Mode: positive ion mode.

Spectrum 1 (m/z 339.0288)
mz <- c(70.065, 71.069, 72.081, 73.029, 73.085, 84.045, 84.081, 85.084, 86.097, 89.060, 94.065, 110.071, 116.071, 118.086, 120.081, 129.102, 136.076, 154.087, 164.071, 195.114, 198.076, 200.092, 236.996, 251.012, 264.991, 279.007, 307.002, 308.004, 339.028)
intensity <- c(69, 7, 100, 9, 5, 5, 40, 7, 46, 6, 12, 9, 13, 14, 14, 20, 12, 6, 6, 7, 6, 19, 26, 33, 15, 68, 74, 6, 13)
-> Fragments with one fitting formula: 136.076 C8H10NO+, 120.081 C8H10N+, 118.086 C5H12NO2+, 116.071 C5H10NO2+, 110.071 C5H8N3+, 94.065 C6H8N+, 89.060 C4H9O2+, 86.097 C5H12N+, 84.081 C5H10N+, 73.029 C3H5O2+, 72.081 C4H10N+, 70.065 C4H8N+. Observed at 108 s.

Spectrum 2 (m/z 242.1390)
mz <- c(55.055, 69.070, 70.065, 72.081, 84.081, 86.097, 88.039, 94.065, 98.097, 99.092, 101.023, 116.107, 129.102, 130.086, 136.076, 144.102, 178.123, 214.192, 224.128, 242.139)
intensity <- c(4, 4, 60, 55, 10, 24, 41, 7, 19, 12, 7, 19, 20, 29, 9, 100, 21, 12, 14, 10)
annotation <- c("C4H7+", "C5H9+", "C4H8N+", "C4H10N+", "C5H10N+", "C5H12N+", "C3H6NO2+", "C6H8N+", "C6H12N+", NA, "C4H5O3+", "C6H14NO+", NA, "C6H12NO2+", "C8H10NO+", "C7H14NO2+ loss of C5H6O2", "C11H16NO+ loss of CH2O2 + H2O", NA, "C12H18NO3+ loss of H2O", "precursor")
-> Likely formula C12H19NO4 ([M+H]+, ion C12H20NO4+). Estimated probability 0.70. Observed at 109 s.

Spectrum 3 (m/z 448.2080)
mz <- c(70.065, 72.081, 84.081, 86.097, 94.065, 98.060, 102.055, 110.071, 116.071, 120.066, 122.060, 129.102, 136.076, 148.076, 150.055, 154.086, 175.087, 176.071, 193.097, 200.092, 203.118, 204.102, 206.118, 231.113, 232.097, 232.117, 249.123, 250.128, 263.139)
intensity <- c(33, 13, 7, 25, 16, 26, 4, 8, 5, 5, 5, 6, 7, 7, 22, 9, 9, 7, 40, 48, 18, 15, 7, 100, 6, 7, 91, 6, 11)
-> Tentative formulas, best first: C22H30N3O7+ 0.32. Fragments with one fitting formula: 154.086 C8H12NO2+, 136.076 C8H10NO+, 129.102 C6H13N2O+, 116.071 C5H10NO2+, 110.071 C5H8N3+, 98.060 C5H8NO+, 94.065 C6H8N+, 86.097 C5H12N+, 84.081 C5H10N+, 72.081 C4H10N+, 70.065 C4H8N+. Observed at 109 s.

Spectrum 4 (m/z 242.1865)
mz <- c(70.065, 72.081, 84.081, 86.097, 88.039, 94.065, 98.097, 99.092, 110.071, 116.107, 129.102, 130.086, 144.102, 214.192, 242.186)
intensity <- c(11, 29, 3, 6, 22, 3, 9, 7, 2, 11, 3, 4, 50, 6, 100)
annotation <- c("C4H8N+", "C4H10N+", "C5H10N+", "C5H12N+", "C3H6NO2+", "C6H8N+", "C6H12N+", "C5H11N2+", "C5H8N3+", "C6H14NO+", "C6H13N2O+", "C6H12NO2+", "C7H14NO2+ loss of C5H10N2", "C11H24N3O+ loss of CO", "precursor")
-> Best ion formula, uncertain: C12H24N3O2+. This scan alone may not settle the call. Estimated probability 0.81. Observed at 110 s.
Candidates, with the chance of each: isoleucyl-lysine, CCC(C)C(N)C(=O)NC(CCCCN)C(=O)O as [M+H-H2O]+, p=7%; 3-(4-aminobutyl)-6-(2-methylpropyl)piperazine-2,5-dione, CC(C)CC1NC(=O)C(CCCCN)NC1=O as [M+H]+, p=5%; none of these, p=88%

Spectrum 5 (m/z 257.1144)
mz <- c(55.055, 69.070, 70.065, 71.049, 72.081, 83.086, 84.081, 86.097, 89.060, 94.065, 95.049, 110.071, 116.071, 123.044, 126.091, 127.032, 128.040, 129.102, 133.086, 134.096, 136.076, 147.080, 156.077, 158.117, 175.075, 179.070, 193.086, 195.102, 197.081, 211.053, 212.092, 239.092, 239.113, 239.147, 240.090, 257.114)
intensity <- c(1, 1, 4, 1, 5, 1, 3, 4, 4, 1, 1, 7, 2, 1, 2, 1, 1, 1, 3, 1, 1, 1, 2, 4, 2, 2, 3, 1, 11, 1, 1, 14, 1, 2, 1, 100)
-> Fragments with one fitting formula: 136.076 C8H10NO+, 134.096 C9H12N+, 133.086 C6H13O3+, 123.044 C7H7O2+, 116.071 C5H10NO2+, 94.065 C6H8N+, 89.060 C4H9O2+, 86.097 C5H12N+, 84.081 C5H10N+, 83.086 C6H11+, 72.081 C4H10N+, 71.049 C4H7O+, 70.065 C4H8N+, 69.070 C5H9+, 55.055 C4H7+. Observed at 110 s.

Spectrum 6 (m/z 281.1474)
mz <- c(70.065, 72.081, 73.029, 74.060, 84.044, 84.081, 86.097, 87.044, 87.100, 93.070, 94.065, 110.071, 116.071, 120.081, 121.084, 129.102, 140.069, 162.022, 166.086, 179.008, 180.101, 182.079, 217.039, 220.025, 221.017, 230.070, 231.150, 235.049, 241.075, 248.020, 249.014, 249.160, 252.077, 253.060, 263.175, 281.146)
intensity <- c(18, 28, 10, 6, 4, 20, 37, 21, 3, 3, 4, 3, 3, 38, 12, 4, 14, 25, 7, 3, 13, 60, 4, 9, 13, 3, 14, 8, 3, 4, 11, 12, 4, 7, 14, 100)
annotation <- c("C4H8N+", "C4H10N+", "C3H5O2+", "C3H8NO+", "C4H6NO+", "C5H10N+", "C5H12N+", "C4H7O2+", NA, "C7H9+", "C6H8N+", NA, "C5H10NO2+", "C8H10N+", NA, "C6H13N2O+", "C5H11NNaO2+", NA, "C9H12NO2+", NA, "C10H14NO2+", "C7H13NNaO3+ loss of C5H9NO", NA, NA, NA, NA, NA, NA, NA, NA, NA, NA, NA, NA, NA, "precursor")
-> Best ion formula, uncertain: C12H22N2NaO4+. Estimated probability 0.55. Observed at 111 s.

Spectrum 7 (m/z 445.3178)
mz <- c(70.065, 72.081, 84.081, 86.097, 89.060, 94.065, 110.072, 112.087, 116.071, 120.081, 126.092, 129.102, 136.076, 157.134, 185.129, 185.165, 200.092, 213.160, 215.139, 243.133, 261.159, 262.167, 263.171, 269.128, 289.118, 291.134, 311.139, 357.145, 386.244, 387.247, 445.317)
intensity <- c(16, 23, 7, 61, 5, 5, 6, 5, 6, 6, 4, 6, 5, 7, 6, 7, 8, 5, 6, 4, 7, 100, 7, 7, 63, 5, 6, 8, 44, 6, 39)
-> Precursor loses C3H9N to 386.244. Fragments with one fitting formula: 157.134 C8H17N2O+, 129.102 C6H13N2O+, 120.081 C8H10N+, 116.071 C5H10NO2+, 86.097 C5H12N+, 84.081 C5H10N+, 72.081 C4H10N+, 70.065 C4H8N+. Observed at 111 s.

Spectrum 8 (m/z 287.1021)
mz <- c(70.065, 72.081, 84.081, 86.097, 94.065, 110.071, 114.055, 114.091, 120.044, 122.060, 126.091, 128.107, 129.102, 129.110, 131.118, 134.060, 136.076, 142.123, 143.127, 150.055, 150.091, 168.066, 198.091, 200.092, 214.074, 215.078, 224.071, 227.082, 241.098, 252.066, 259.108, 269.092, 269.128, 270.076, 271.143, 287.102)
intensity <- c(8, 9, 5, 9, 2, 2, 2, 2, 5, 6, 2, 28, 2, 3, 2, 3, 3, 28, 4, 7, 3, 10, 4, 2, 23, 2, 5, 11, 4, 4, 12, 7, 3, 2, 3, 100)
annotation <- c("C4H8N+", NA, "C5H10N+", NA, "C6H8N+", NA, "C5H8NO2+", NA, "C7H6NO+", "C7H8NO+", NA, NA, NA, NA, NA, "C8H8NO+", "C8H10NO+", NA, NA, "C8H8NO2+", "C9H12NO+", "C8H10NO3+", "C13H12NO+ loss of C2H3NO3", NA, "C12H10N2O2+•", NA, "C14H10NO2+ loss of CH5NO2", "C13H11N2O2+ loss of C2H4O2", "C14H13N2O2+ loss of CH2O2", "C15H10NO3+ loss of H2O + NH3", "C14H15N2O3+ loss of CO", "C15H13N2O3+ loss of H2O", NA, "C15H12NO4+ loss of NH3", NA, "precursor")
-> Best ion formula, uncertain: C15H15N2O4+. Estimated probability 0.55. Observed at 113 s.

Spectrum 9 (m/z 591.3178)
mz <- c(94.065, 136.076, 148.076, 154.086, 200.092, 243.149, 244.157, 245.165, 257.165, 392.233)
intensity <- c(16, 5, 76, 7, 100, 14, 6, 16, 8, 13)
annotation <- c("C6H8N+", "C8H10NO+", "C9H10NO+", "C8H12NO2+", "C9H14NO4+", "C15H19N2O+", NA, "C15H21N2O+", "C16H21N2O+", "C24H30N3O2+")
-> Likely formula C33H42N4O6 ([M+H]+, ion C33H43N4O6+). Likely class: Tetrapyrroles and derivatives. Estimated probability 0.71. Observed at 117 s.

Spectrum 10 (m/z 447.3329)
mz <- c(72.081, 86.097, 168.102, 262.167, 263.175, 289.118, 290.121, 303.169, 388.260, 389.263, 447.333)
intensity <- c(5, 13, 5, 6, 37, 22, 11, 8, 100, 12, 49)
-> Tentative formulas, best first: C25H43N4O3+ 0.09. Precursor loses C3H9N to 388.260. Fragments with one fitting formula: 86.097 C5H12N+. Observed at 118 s.

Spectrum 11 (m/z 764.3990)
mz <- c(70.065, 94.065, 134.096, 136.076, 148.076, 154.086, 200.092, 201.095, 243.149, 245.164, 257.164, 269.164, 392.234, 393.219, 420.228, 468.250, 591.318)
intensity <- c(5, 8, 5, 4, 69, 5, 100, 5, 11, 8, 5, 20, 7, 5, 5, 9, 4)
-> Fragments with one fitting formula: 154.086 C8H12NO2+, 134.096 C9H12N+, 94.065 C6H8N+, 70.065 C4H8N+. Observed at 118 s.

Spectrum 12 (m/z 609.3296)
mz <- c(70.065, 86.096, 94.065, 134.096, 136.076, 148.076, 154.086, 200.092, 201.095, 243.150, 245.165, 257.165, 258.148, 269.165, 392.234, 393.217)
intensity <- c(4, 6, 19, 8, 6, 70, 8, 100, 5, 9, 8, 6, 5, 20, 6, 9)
annotation <- c("C4H8N+", "C5H12N+", "C6H8N+", "C9H12N+", "C8H10NO+", "C9H10NO+", "C8H12NO2+", "C9H14NO4+", NA, "C15H19N2O+", "C15H21N2O+", "C16H21N2O+", "C16H20NO2+", "C17H21N2O+", "C24H30N3O2+", "C24H29N2O3+")
-> Best ion formula, uncertain: C33H45N4O7+. Another ion of the same compound would help confirm this. Estimated probability 0.55. Observed at 122 s.

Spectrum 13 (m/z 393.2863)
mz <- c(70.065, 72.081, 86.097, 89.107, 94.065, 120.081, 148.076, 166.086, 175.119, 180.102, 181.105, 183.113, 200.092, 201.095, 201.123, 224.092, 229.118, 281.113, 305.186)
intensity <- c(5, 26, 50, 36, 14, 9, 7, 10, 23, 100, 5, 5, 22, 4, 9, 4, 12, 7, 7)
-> Tentative formulas, best first: C21H37N4O3+ 0.09. Fragments with one fitting formula: 120.081 C8H10N+, 94.065 C6H8N+, 89.107 C4H13N2+, 86.097 C5H12N+, 72.081 C4H10N+. Observed at 122 s.

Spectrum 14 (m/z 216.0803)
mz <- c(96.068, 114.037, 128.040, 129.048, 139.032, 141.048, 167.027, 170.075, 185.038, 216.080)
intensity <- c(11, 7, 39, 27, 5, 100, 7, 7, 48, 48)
annotation <- c(NA, "C5H8NS+", NA, "C5H9N2S+ loss of C3H5NO2", "C6H7N2S+ loss of C2H7NO2", "C6H9N2S+ loss of C2H5NO2", "C7H7N2OS+ loss of CH7NO", "C7H12N3S+ loss of CH2O2", "C7H9N2O2S+ loss of CH5N", "precursor")
-> Tentatively Ovothiol B, CNC(Cc1c(S)ncn1C)C(=O)O (C8H13N3O2S, [M+H]+). Estimated probability 0.67. Observed at 125 s.
Candidates for C8H13N3O2S [M+H]+, with the chance of each: Ovothiol B, CNC(Cc1c(S)ncn1C)C(=O)O, p=67%; none of these, p=33%

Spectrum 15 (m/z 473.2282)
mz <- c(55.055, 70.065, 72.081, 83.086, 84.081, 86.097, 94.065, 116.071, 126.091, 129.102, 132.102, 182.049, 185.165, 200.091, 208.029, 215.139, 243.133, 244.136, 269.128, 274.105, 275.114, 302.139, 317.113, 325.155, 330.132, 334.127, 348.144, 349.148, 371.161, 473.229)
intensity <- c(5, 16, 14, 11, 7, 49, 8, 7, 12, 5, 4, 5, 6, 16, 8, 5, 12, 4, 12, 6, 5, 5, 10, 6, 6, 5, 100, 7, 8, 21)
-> Tentative formulas, best first: C25H33N2O7+ 0.51. If C25H33N2O7+: assigned ions: 371.161 C20H23N2O5+, 348.144 C18H22NO6+, 334.127 C17H20NO6+, 330.132 C18H20NO5+, 325.155 C19H21N2O3+, 317.113 C16H17N2O5+, 302.139 C17H20NO4+, 269.128 C16H17N2O2+, 243.133 C11H19N2O4+, 215.139 C10H19N2O3+, 200.091 C9H14NO4+, 185.165 C10H21N2O+, 132.102 C6H14NO2+, 129.102 C6H13N2O+, 126.091 C7H12NO+, 116.071 C5H10NO2+, 94.065 C6H8N+, 86.097 C5H12N+, 84.081 C5H10N+, 83.086 C6H11+, 72.081 C4H10N+, 70.065 C4H8N+, 55.055 C4H7+. Observed at 127 s.

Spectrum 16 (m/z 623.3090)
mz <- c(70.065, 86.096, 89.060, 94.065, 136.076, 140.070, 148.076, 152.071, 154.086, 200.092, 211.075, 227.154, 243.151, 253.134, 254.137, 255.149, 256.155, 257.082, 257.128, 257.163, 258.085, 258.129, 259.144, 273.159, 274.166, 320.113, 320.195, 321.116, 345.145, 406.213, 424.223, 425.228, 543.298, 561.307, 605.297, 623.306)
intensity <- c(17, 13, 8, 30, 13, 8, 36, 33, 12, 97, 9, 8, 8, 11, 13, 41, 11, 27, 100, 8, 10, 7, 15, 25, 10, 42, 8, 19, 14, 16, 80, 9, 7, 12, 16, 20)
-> Precursor loses H2O to 605.297. Fragments with one fitting formula: 154.086 C8H12NO2+, 152.071 C8H10NO2+, 136.076 C8H10NO+, 94.065 C6H8N+, 89.060 C4H9O2+, 86.096 C5H12N+, 70.065 C4H8N+. Observed at 128 s.

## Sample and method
Source given for the study: environmental samples
Acquired on: Q Exactive
Preparation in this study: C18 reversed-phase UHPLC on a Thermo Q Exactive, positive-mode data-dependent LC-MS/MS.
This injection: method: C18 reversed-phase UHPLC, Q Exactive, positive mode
Project: EMP 500 Metabolomics
Tags: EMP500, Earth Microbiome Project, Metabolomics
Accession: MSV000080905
